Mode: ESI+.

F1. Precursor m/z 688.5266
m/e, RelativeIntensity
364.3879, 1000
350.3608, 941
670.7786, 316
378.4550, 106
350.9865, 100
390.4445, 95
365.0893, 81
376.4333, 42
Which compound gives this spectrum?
Ion formula probably C38H75NO7P+. Much of the strong signal is not assigned to this ion. Retention time: 57.1 min.

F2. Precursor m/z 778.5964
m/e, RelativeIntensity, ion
184.0730, 1000, C5H15NO4P+
185.0770, 155, 
186.0773, 124, 
124.9998, 65, C2H6O4P+
121.1010, 32, 
603.5057, 27, 
95.0855, 24, 
Best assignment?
Probably PS O-36:0, C42H84NO9P, as [M+H]+. (p = 0.78). Retention time: 57.2 min.

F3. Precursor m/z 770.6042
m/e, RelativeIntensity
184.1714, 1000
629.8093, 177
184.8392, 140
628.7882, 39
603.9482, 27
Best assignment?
Ion formula probably C44H85NO7P+. Retention time: 57.3 min.

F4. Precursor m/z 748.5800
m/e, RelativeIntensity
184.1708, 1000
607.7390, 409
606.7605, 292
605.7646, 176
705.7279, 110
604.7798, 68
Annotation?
Ion formula probably C41H83NO8P+. This scan alone may not settle the call. Retention time: 57.3 min.

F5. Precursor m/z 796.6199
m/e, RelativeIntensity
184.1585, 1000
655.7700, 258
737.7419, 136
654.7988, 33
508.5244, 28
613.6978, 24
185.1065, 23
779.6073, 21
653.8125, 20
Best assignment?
Ion formula probably C46H87NO7P+. Much of the strong signal is not assigned to this ion. Retention time: 57.5 min.

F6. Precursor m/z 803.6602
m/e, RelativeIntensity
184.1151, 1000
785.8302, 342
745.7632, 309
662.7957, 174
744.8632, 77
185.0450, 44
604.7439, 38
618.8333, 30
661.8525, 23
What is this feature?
Ion formula probably C45H92N2O7P+. This scan alone may not settle the call. Much of the strong signal is not assigned to this ion. Retention time: 57.5 min.

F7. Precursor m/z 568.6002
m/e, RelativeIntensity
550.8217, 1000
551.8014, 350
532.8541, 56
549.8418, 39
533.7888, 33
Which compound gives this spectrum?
The ion is C37H78NO2+. This scan alone may not settle the call. Retention time: 57.6 min.

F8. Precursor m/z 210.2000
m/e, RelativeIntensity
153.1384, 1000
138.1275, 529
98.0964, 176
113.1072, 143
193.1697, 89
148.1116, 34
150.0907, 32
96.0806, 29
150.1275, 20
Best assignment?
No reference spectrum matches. No confident formula. Retention time: 57.6 min.

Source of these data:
Organism or sample type: Homo sapiens
Instrument: LTQ Orbitrap Velos
Material: primary human airway epithelial cells
Treatment: mock infection
Method: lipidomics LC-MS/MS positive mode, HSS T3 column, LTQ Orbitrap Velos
Time: 0 h
Title: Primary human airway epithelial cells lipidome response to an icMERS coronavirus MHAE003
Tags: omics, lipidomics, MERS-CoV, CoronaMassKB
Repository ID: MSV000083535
